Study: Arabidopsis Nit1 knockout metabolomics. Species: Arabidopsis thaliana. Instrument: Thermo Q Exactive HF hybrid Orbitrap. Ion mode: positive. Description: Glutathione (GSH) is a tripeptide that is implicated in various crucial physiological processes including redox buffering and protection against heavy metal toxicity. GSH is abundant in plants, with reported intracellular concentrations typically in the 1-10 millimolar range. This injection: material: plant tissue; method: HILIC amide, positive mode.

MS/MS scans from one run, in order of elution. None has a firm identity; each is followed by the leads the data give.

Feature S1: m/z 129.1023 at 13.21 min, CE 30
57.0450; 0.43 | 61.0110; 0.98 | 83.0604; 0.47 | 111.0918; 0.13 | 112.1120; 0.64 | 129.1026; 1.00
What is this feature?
C6H13N2O+; most likely C6H12N2O as [M+H]+. No structure assigned. The spectrum may be mixed.

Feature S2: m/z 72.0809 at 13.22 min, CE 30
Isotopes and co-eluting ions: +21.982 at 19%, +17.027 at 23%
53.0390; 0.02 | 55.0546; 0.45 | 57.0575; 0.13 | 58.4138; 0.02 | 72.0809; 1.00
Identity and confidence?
The ion is C4H10N+. May be an in-source fragment.
Peak assignments: 55.0546 C4H7+ (NH3 lost) | 72.0809 precursor

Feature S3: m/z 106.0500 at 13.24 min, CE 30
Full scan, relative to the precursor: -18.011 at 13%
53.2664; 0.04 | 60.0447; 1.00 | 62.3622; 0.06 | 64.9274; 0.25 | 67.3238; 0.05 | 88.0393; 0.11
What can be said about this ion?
Tentatively SERINE, NC(CO)C(=O)O (C3H7NO3, [M+H]+). Likely class: Carboxylic acids and derivatives.
Peak assignments: 60.0447 C2H6NO+ (CH2O2 lost) | 88.0393 C3H6NO2+ (H2O lost)
Chance of each structure for C3H7NO3 [M+H]+: 0.62 SERINE, NC(CO)C(=O)O | 0.38 none of these

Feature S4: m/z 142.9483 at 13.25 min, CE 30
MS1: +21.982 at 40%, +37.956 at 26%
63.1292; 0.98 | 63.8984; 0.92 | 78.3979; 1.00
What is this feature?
Reads as inorganic or metal-containing ion. This scan alone may not settle the call.

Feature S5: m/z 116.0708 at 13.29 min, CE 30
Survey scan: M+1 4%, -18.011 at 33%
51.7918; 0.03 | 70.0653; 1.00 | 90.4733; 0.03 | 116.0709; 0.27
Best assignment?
C5H10NO2+; most likely C5H9NO2 as [M+H]+. No structure assigned. Likely class: Carboxylic acids and derivatives. This scan alone may not settle the call.
Peak assignments: 70.0653 C4H8N+ (CH2O2 lost) | 116.0709 precursor
Chance of each structure for C5H9NO2 [M+H]+: 0.32 Proline, O=C(O)C1CCCN1 | 0.68 none of these

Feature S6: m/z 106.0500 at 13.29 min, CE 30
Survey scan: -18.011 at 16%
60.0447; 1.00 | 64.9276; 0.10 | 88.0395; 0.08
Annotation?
Tentatively SERINE, NC(CO)C(=O)O (C3H7NO3, [M+H]+). Likely class: Carboxylic acids and derivatives.
Peak assignments: 60.0447 C2H6NO+ (CH2O2 lost) | 88.0395 C3H6NO2+ (H2O lost)
Chance of each structure for C3H7NO3 [M+H]+: 0.62 SERINE, NC(CO)C(=O)O | 0.38 none of these

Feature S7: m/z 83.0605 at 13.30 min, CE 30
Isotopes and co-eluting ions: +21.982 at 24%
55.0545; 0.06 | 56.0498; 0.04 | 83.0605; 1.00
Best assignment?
C4H7N2+; most likely C4H6N2 as [M+H]+. No structure assigned.

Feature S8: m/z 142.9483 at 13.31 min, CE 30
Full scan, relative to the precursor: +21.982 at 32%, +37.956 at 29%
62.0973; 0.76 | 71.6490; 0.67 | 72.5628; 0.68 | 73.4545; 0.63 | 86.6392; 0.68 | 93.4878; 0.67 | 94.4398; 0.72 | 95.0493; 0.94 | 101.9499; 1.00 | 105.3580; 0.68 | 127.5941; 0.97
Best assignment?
Reads as inorganic or metal-containing ion. This scan alone may not settle the call.
